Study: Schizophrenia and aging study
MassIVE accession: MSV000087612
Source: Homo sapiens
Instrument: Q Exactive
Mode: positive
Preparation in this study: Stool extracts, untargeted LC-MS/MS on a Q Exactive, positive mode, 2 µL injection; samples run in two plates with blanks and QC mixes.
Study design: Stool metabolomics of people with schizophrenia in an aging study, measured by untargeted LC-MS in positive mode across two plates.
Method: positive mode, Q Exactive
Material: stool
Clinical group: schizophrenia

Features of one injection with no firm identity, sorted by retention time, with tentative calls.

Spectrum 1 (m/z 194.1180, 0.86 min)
58.066   4% [C3H8N+ (loss of C8H8O2)]; 69.070   2% [C5H9+ (loss of C6H7NO2)]; 70.065   15% [C4H8N+ (loss of C7H8O2)]; 73.029   4% [C3H5O2+ (loss of C8H11N)]; 80.050   9% [C5H6N+ (loss of C6H10O2)]; 81.034   2% [C5H5O+ (loss of C6H11NO)]; 82.933   2%; 83.930   4%; 85.945   2%; 89.060   14%; 96.044   4% [C5H6NO+ (loss of C6H10O)]; 98.060   3% [C5H8NO+ (loss of C6H8O)]; 101.060   2% [C5H9O2+ (loss of C6H7N)]; 112.087   3%; 120.081   2% [C8H10N+ (loss of C3H6O2)]; 122.060   2% [C7H8NO+ (loss of C4H8O)]; 124.039   2% [C6H6NO2+ (loss of C5H10)]; 131.951   4%; 133.086   3%; 135.044   6% [C8H7O2+ (loss of C3H9N)]; 141.970   7%; 142.978   6%; 148.076   3% [C9H10NO+ (loss of C2H6O)]; 149.060   4% [C9H9O2+ (loss of C2H7N)]; 149.962   3%; 150.055   13% [C8H8NO2+ (loss of C3H8)]; 150.091   5% [C9H12NO+ (loss of C2H4O)]; 157.048   5%; 170.973   15%; 172.953   2%; 172.978   4%; 176.071   3%; 177.055   3%; 178.050   3%; 178.086   13% [C10H12NO2+ (loss of CH4)]; 194.118   100% [precursor]
Call: Best ion formula, uncertain: C11H16NO2+. A better scan would help confirm this.
Candidates for C11H15NO2 [M+H]+, with the chance of each: N,N-Dimethyl-phenylalanine, CN(C)C(Cc1ccccc1)C(=O)O 0.15 | other 0.85

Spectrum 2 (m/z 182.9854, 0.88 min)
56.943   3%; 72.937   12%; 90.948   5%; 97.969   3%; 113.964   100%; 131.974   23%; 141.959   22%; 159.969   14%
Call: Likely inorganic or metal-containing ion.

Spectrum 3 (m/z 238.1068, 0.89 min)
55.055   19% [C4H7+ (loss of C8H9NO4)]; 58.065   8% [C3H8N+ (loss of C9H8O4)]; 83.049   9% [C5H7O+ (loss of C7H9NO3)]; 84.960   11%; 89.060   28% [C4H9O2+ (loss of C8H7NO2)]; 95.049   10% [C6H7O+ (loss of C6H9NO3)]; 101.060   53% [C5H9O2+ (loss of C7H7NO2)]; 110.060   10% [C6H8NO+ (loss of C6H8O3)]; 118.086   47% [C5H12NO2+ (loss of C7H4O2)]; 121.065   60% [C8H9O+ (loss of C4H7NO3)]; 133.086   10% [C6H13O3+ (loss of C6H3NO)]; 134.097   15% [C9H12N+ (loss of C3H4O4)]; 137.107   35%; 138.055   12% [C7H8NO2+ (loss of C5H8O2)]; 140.046   9%; 160.075   8% [C10H10NO+ (loss of C2H6O3)]; 161.060   8% [C10H9O2+ (loss of C2H7NO2)]; 163.039   22% [C9H7O3+ (loss of C3H9NO)]; 163.075   12% [C10H11O2+ (loss of C2H5NO2)]; 192.066   32% [C10H10NO3+ (loss of C2H6O)]; 192.102   23% [C11H14NO2+ (loss of CH2O2)]; 193.097   27%; 193.134   39%; 194.082   13% [C10H12NO3+ (loss of C2H4O)]; 194.118   9% [C11H16NO2+ (loss of CO2)]; 197.067   66%; 203.070   10% [C12H11O3+ (loss of H2O + NH3)]; 204.113   12%; 220.097   24% [C12H14NO3+ (loss of H2O)]; 221.080   9% [C12H13O4+ (loss of NH3)]; 221.092   13%; 221.128   12%; 222.076   13% [C11H12NO4+ (loss of CH4)]; 222.113   13%; 222.123   11%; 238.107   100% [precursor]
Call: C12H16NO4+; most likely C12H15NO4 as [M+H]+. No structure assigned.

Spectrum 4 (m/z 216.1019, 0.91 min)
84.044   5% [C4H6NO+ (loss of C9H8O)]; 93.070   4% [C7H9+ (loss of C6H5NO2)]; 96.044   26% [C5H6NO+ (loss of C8H8O)]; 114.055   5% [C5H8NO2+ (loss of C8H6)]; 121.065   100% [C8H9O+ (loss of C5H5NO)]; 122.068   10%; 142.050   8%; 198.113   7%; 216.102   25% [precursor]
Call: C13H14NO2+; most likely C13H13NO2 as [M+H]+. No structure assigned.

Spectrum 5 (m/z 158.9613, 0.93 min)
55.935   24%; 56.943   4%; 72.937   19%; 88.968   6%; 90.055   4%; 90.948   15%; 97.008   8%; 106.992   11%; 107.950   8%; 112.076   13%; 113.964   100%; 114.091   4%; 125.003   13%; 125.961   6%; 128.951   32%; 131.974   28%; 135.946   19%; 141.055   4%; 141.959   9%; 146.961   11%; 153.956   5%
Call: Likely inorganic or metal-containing ion.

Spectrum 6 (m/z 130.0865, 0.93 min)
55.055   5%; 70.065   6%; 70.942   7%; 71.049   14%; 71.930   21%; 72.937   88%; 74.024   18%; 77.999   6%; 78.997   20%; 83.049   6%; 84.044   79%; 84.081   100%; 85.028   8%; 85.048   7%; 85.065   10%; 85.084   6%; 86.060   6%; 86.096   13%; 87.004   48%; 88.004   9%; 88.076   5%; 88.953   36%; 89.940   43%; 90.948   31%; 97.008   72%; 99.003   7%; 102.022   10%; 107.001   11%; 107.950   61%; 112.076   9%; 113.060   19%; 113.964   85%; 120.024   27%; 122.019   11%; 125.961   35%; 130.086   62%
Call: C6H12NO2+; most likely C6H11NO2 as [M+H]+. No structure assigned. Much of the strong signal is not assigned to this ion.

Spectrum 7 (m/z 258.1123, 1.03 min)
58.002   1%; 58.066   1% [C3H8N+]; 62.968   1%; 69.070   1% [C5H9+ (loss of C10H7NO3)]; 77.016   1%; 95.049   1% [C6H7O+ (loss of C9H9NO2)]; 96.044   1% [C5H6NO+ (loss of C10H10O2)]; 122.060   11% [C7H8NO+ (loss of C8H8O2)]; 123.044   10% [C7H7O2+ (loss of C8H9NO)]; 123.063   2%; 136.076   5% [C8H10NO+ (loss of C7H6O2)]; 137.060   1% [C8H9O2+ (loss of C7H7NO)]; 138.004   1%; 140.071   1% [C7H10NO2+ (loss of C8H6O)]; 148.076   1% [C9H10NO+ (loss of C6H6O2)]; 151.074   1%; 180.137   1%; 196.097   3%; 216.100   1%; 225.076   1%; 240.122   1%; 254.214   1%; 258.112   100% [precursor]
Call: C15H16NO3+; most likely C15H15NO3 as [M+H]+. No structure assigned.
Candidates for C15H15NO3 [M+H]+, with the chance of each: 3-(6-methoxy-3-pyridinyl)-3,4-dihydro-2H-chromen-7-ol, COc1ccc(C2COc3cc(O)ccc3C2)cn1 0.26 | other 0.74

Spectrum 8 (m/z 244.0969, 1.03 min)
57.034   2% [C3H5O+ (loss of C11H9NO2)]; 81.034   4% [C5H5O+ (loss of C9H9NO2)]; 81.070   3% [C6H9+ (loss of C8H5NO3)]; 84.081   12%; 86.060   2% [C4H8NO+ (loss of C10H6O2)]; 86.097   2%; 93.070   2% [C7H9+ (loss of C7H5NO3)]; 96.044   4% [C5H6NO+ (loss of C9H8O2)]; 98.060   2% [C5H8NO+ (loss of C9H6O2)]; 100.076   2%; 101.060   2% [C5H9O2+ (loss of C9H5NO)]; 108.044   4% [C6H6NO+ (loss of C8H8O2)]; 111.044   3% [C6H7O2+ (loss of C8H7NO)]; 112.076   2% [C6H10NO+ (loss of C8H4O2)]; 114.055   2% [C5H8NO2+ (loss of C9H6O)]; 114.092   2%; 122.060   2% [C7H8NO+ (loss of C7H6O2)]; 123.044   7% [C7H7O2+ (loss of C7H7NO)]; 126.055   4% [C6H8NO2+ (loss of C8H6O)]; 137.060   3% [C8H9O2+ (loss of C6H5NO)]; 151.075   6% [C9H11O2+ (loss of C5H3NO)]; 157.144   2%; 163.076   3% [C10H11O2+ (loss of C4H3NO)]; 181.086   2%; 208.097   2%; 209.081   3%; 215.176   2%; 217.044   2%; 221.930   3%; 226.107   3%; 227.070   3% [C14H11O3+ (loss of NH3)]; 227.091   3%; 227.102   3%; 228.102   4%; 229.073   2% [C13H11NO3+•]; 244.097   100% [precursor]
Call: Best ion formula, uncertain: C14H14NO3+.

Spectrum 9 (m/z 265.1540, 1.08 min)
74.060   2% [C3H8NO+ (loss of C11H13NO2)]; 96.044   5% [C5H6NO+ (loss of C9H15NO2)]; 104.888   2%; 114.091   6% [C6H12NO+ (loss of C8H9NO2)]; 120.081   3% [C8H10N+ (loss of C6H11NO3)]; 121.065   4% [C8H9O+ (loss of C6H12N2O2)]; 121.089   2% [C8H11N+•]; 136.825   2%; 146.093   12%; 165.103   3% [C9H13N2O+ (loss of C5H8O2)]; 166.086   15% [C9H12NO2+ (loss of C5H9NO)]; 219.149   9% [C13H19N2O+ (loss of CH2O2)]; 220.097   4% [C12H14NO3+ (loss of C2H7N)]; 221.128   3% [C12H17N2O2+ (loss of C2H4O)]; 223.107   2%; 230.130   2%; 247.143   2%; 248.091   5%; 248.127   4% [C14H18NO3+ (loss of NH3)]; 265.154   100% [precursor]
Call: C14H21N2O3+; most likely C14H20N2O3 as [M+H]+. No structure assigned.
Candidates for C14H20N2O3 [M+H]+, with the chance of each: 2-(5-aminopentanoylamino)-3-phenylpropanoic acid, NCCCCC(=O)NC(Cc1ccccc1)C(=O)O 0.18 | other 0.82

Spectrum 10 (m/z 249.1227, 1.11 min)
62.895   7%; 81.034   34% [C5H5O+ (loss of C8H12N2O2)]; 99.044   11% [C5H7O2+ (loss of C8H10N2O)]; 102.055   13% [C4H8NO2+ (loss of C9H9NO)]; 105.070   12% [C8H9+ (loss of C5H8N2O3)]; 113.071   10% [C5H9N2O+ (loss of C8H8O2)]; 120.081   27% [C8H10N+ (loss of C5H7NO3)]; 122.060   8% [C7H8NO+ (loss of C6H9NO2)]; 134.071   8%; 136.073   43%; 139.126   8%; 144.811   8%; 151.817   7%; 167.049   9% [C12H7O+ (loss of CH10N2O2)]; 174.900   8%; 178.087   18% [C10H12NO2+ (loss of C3H5NO)]; 185.060   11% [C12H9O2+ (loss of CH8N2O)]; 186.113   9%; 189.054   10% [C11H9O3+ (loss of C2H8N2)]; 192.911   16%; 203.119   15% [C12H15N2O+ (loss of CH2O2)]; 204.102   17% [C12H14NO2+ (loss of CH3NO)]; 208.944   8%; 213.055   15%; 224.927   9%; 226.923   9%; 231.113   20% [C13H15N2O2+ (loss of H2O)]; 232.083   14%; 232.097   23% [C13H14NO3+ (loss of NH3)]; 232.133   9%; 249.123   100% [precursor]
Call: Best ion formula, uncertain: C13H17N2O3+.

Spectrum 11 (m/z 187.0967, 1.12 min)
55.935   34%; 79.054   13% [C6H7+ (loss of C3H8O4)]; 81.070   18% [C6H9+ (loss of C3H6O4)]; 88.112   11%; 90.948   23%; 93.070   19% [C7H9+ (loss of C2H6O4)]; 95.085   61% [C7H11+ (loss of C2H4O4)]; 100.076   25%; 101.060   40% [C5H9O2+ (loss of C4H6O2)]; 105.070   23% [C8H9+ (loss of CH6O4)]; 105.935   37%; 107.049   12% [C7H7O+ (loss of C2H8O3)]; 107.086   43% [C8H11+ (loss of CH4O4)]; 109.065   34% [C7H9O+ (loss of C2H6O3)]; 111.081   24% [C7H11O+ (loss of C2H4O3)]; 116.952   14%; 118.943   14%; 118.968   13%; 119.975   18%; 123.044   15% [C7H7O2+ (loss of C2H8O2)]; 123.081   53% [C8H11O+ (loss of CH2O2 + H2O)]; 123.945   24%; 125.060   17% [C7H9O2+ (loss of C2H6O2)]; 125.096   26% [C8H13O+ (loss of CH2O3)]; 128.951   33%; 135.946   15%; 139.076   13% [C8H11O2+ (loss of CH4O2)]; 141.055   21% [C7H9O3+ (loss of C2H6O)]; 142.032   81%; 144.081   14%; 146.060   80%; 151.075   100% [C9H11O2+ (loss of 2 H2O)]; 153.091   15%; 163.940   64%; 169.086   87% [C9H13O3+ (loss of H2O)]; 181.951   22%
Call: Best ion formula, uncertain: C9H15O4+.

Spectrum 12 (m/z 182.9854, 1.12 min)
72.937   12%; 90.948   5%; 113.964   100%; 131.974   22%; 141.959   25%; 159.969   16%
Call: Likely inorganic or metal-containing ion.

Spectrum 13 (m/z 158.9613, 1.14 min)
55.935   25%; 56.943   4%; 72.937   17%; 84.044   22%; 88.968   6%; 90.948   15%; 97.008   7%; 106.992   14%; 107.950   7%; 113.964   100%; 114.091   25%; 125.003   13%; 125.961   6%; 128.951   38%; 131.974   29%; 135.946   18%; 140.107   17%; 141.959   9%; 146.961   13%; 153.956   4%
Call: Likely inorganic or metal-containing ion.

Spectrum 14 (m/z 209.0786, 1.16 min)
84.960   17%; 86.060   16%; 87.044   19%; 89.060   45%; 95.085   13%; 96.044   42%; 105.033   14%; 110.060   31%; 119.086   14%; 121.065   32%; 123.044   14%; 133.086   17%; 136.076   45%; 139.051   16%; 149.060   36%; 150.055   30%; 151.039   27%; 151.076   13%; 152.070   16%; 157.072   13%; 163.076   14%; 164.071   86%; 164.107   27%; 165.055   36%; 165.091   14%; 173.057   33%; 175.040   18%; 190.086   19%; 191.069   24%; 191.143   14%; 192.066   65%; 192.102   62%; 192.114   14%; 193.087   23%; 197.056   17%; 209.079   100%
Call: Best ion formula, uncertain: C9H14NaO4+. Another ion of the same compound would help confirm this.

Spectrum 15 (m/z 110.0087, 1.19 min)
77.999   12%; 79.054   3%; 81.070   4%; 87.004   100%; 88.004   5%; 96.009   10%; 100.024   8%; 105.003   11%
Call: Probably not a sample metabolite as such: magnesium adduct ion, MgC3H4NO2+.

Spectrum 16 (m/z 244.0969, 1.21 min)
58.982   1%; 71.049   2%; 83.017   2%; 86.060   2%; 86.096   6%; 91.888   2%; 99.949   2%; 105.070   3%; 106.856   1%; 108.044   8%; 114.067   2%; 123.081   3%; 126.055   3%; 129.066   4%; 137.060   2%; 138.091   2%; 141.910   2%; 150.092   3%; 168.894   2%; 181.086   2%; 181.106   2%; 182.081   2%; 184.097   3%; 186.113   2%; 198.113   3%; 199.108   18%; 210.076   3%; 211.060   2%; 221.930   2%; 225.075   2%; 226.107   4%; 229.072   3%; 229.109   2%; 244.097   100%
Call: Best ion formula, uncertain: C14H14NO3+. A better scan would help confirm this.
